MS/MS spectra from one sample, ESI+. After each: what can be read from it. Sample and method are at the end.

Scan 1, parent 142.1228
"69.0702","95" <C5H9+ (C3H7NO lost)>
"72.9373","153"
"75.0555","94"
"84.0445","308" <C4H6NO+ (C4H10 lost)>
"84.9597","174"
"85.0648","65" <C5H9O+ (C3H7N lost)>
"86.0965","1000" <C5H12N+ (C3H4O lost)>
"90.9477","103"
"98.0601","46" <C5H8NO+ (C3H8 lost)>
"98.0965","48" <C6H12N+ (C2H4O lost)>
"102.9702","57"
"113.9638","376"
"131.9744","198"
"142.1228","456" <C8H16NO+ (precursor)>
ID: Ion formula probably C8H16NO+. Estimated probability 0.50. Observed at 0.6 min.

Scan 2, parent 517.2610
"70.0654","411" <C4H8N+>
"72.0811","1000" <C4H10N+>
"86.0965","976" <C5H12N+>
"101.0709","162" <C4H9N2O+>
"102.0551","187" <C4H8NO2+>
"129.0660","175" <C5H9N2O2+>
"173.1290","224" <C8H17N2O2+>
"187.0719","233"
"187.1080","426" <C8H15N2O3+>
"187.1444","292" <C9H19N2O2+>
"201.0875","256"
"201.1238","330" <C9H17N2O3+>
"215.1423","254" <C15H19O+>
"229.1180","210" <C10H17N2O4+>
ID: Ion formula probably C21H37N6O9+. The call may need more than this one scan. Estimated probability 0.62. Observed at 1.5 min.

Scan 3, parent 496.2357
"70.0654","297" <C4H8N+>
"72.0810","249" <C4H10N+>
"74.0603","70" <C3H8NO+>
"84.0444","100" <C4H6NO+>
"86.0965","1000" <C5H12N+>
"87.0998","59"
"110.0713","178" <C5H8N3+>
"116.0708","62" <C5H10NO2+>
"120.0809","128" <C8H10N+>
"129.1021","59" <C6H13N2O+>
"136.0759","369" <C8H10NO+>
"143.1180","74" <C7H15N2O+>
"171.1129","67" <C8H15N2O2+>
"221.0922","126" <C11H13N2O3+>
ID: Ion formula probably C20H35N5NaO8+. Another ion of the same compound would help confirm this. Estimated probability 0.61. Observed at 1.9 min.

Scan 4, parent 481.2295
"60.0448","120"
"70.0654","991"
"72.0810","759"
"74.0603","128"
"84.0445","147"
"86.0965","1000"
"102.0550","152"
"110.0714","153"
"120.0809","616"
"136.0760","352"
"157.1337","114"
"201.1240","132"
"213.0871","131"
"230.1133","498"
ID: Fragments with one fitting formula: 120.0809 C8H10N+, 102.0550 C4H8NO2+, 86.0965 C5H12N+, 84.0445 C4H6NO+, 74.0603 C3H8NO+, 72.0810 C4H10N+, 70.0654 C4H8N+, 60.0448 C2H6NO+. Observed at 2.0 min.

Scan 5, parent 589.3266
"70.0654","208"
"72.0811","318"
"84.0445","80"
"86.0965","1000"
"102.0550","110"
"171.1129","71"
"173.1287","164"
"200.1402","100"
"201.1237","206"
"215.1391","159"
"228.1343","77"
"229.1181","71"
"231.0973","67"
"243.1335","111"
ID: Fragments with one fitting formula: 102.0550 C4H8NO2+, 86.0965 C5H12N+, 84.0445 C4H6NO+, 72.0811 C4H10N+, 70.0654 C4H8N+. Observed at 2.1 min.

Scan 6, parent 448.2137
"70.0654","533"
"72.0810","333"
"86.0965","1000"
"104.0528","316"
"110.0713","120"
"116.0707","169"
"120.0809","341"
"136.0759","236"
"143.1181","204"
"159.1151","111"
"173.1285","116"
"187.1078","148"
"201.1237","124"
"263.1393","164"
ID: Ranked ion formulas (unconfirmed): C19H34N3O7S+ (96% of fragment height). Fragments with one fitting formula: 120.0809 C8H10N+, 116.0707 C5H10NO2+, 86.0965 C5H12N+, 72.0810 C4H10N+, 70.0654 C4H8N+. Observed at 2.1 min.

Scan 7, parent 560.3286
"70.0654","160" <C4H8N+>
"72.0811","239" <C4H10N+>
"84.0445","94" <C4H6NO+>
"86.0965","1000" <C5H12N+>
"87.1007","61"
"101.0710","141" <C4H9N2O+>
"132.1022","182" <C6H14NO2+>
"185.1651","279" <C10H21N2O+>
"187.1080","71" <C8H15N2O3+>
"201.1238","239" <C9H17N2O3+>
"213.1599","177" <C11H21N2O2+>
"215.1392","61" <C10H19N2O3+>
"229.1184","113" <C10H17N2O4+>
"330.1653","62" <C14H24N3O6+>
ID: Likely formula C25H45N5O9 ([M+H]+, ion C25H46N5O9+). Likely class: Carboxylic acids and derivatives. Estimated probability 0.88. Observed at 2.3 min.

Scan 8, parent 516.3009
"70.0655","231" <C4H8N+>
"72.0811","419" <C4H10N+>
"86.0966","1000" <C5H12N+>
"110.0714","93" <C5H8N3+>
"120.0809","71" <C8H10N+>
"129.1024","88" <C6H13N2O+>
"143.1182","97" <C7H15N2O+>
"157.1337","79" <C8H17N2O+>
"171.1130","90" <C8H15N2O2+>
"185.1652","97" <C10H21N2O+>
"187.1445","98" <C9H19N2O2+>
"201.1238","103" <C9H17N2O3+>
"215.1393","97" <C10H19N2O3+>
"229.1183","76" <C10H17N2O4+>
ID: Likely formula C23H41N5O8 ([M+H]+, ion C23H42N5O8+). Estimated probability 0.89. Observed at 2.4 min.

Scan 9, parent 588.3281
"70.0655","563" <C4H8N+>
"72.0811","417" <C4H10N+>
"74.0604","73" <C3H8NO+>
"84.0446","131" <C4H6NO+>
"86.0966","1000" <C5H12N+>
"102.0551","145" <C4H8NO2+>
"120.0810","110" <C8H10N+>
"129.1025","90" <C6H13N2O+>
"136.0761","78" <C8H10NO+>
"147.0767","73" <C5H11N2O3+>
"155.0818","82" <C7H11N2O2+>
"201.1236","126" <C9H17N2O3+>
"215.1394","126" <C10H19N2O3+>
"229.1188","94" <C10H17N2O4+>
ID: Ion formula probably C26H46N5O10+. A better scan would help confirm this. Estimated probability 0.72. Observed at 2.4 min.

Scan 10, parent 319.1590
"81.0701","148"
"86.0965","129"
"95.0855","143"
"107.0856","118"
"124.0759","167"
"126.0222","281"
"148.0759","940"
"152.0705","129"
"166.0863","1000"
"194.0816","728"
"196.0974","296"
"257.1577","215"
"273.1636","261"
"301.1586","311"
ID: Fragments with one fitting formula: 107.0856 C8H11+, 95.0855 C7H11+, 86.0965 C5H12N+, 81.0701 C6H9+. Observed at 3.0 min.

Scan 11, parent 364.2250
"81.0700","285" <C6H9+>
"95.0856","321" <C7H11+>
"107.0857","321" <C8H11+>
"109.1014","399" <C8H13+>
"125.0963","295" <C8H13O+>
"126.0222","1000"
"148.0759","418" <C9H10NO+>
"166.0887","621"
"221.1536","340" <C14H21O2+>
"283.1696","432"
"301.1845","537"
"329.1754","338"
"346.1711","340"
"347.1857","448"
ID: Ion formula probably C19H30N3O4+. A better scan would help confirm this. Estimated probability 0.70. Observed at 3.1 min.

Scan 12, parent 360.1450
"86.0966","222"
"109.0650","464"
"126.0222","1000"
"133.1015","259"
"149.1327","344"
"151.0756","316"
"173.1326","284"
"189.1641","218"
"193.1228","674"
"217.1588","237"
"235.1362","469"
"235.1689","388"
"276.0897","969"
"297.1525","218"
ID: Fragments with one fitting formula: 173.1326 C13H17+, 149.1327 C11H17+, 133.1015 C10H13+, 86.0966 C5H12N+. Observed at 3.2 min.

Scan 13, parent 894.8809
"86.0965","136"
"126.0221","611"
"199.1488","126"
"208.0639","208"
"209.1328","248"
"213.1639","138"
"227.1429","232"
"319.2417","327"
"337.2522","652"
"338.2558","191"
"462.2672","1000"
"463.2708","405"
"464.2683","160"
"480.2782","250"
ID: Fragments with one fitting formula: 86.0965 C5H12N+. Observed at 3.4 min.

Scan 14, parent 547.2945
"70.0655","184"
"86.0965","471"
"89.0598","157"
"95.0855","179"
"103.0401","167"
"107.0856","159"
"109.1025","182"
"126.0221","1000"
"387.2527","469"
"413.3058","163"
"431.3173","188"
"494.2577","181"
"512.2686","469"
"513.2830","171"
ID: Fragments with one fitting formula: 107.0856 C8H11+, 95.0855 C7H11+, 89.0598 C4H9O2+, 86.0965 C5H12N+, 70.0655 C4H8N+. Observed at 3.4 min.

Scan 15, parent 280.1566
"57.0703","78" <C4H9+>
"71.0857","128" <C5H11+>
"81.0700","111" <C6H9+>
"91.0542","292" <C7H7+>
"92.0575","171"
"95.0855","135" <C7H11+>
"105.0699","234" <C8H9+>
"106.0732","166"
"117.0700","161" <C9H9+>
"118.0732","152"
"126.0221","1000" <C2H8NO3S+>
"133.0649","158" <C9H9O+>
"192.0889","131"
"234.1345","370"
ID: [M+H]+ of C12H25NO4S; probably Tau-C10:0, CCCCCCCCCC(=O)NCCS(=O)(=O)O or a near isomer. Likely class: Fatty Acyls. Estimated probability 0.72. Observed at 3.8 min.
Candidates for C12H25NO4S [M+H]+, with the chance of each: Tau-C10:0, CCCCCCCCCC(=O)NCCS(=O)(=O)O 0.21; other 0.79

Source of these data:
Organism: Mus musculus
Instrument: Q-Exactive
Preparation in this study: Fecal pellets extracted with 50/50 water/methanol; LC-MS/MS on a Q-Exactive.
This injection: material: feces; extract: 50/50 water/methanol; medium: high-fat diet; dose: 6 weeks; cage: 6; setting: In chamber; treatment: intermittent hypoxia (IHH); time: collection 2; genotype: LDLR knockout; latitude and longitude as deposited: 32.84 N, 117.26 W
Study: Mouse Fecal Metabolites
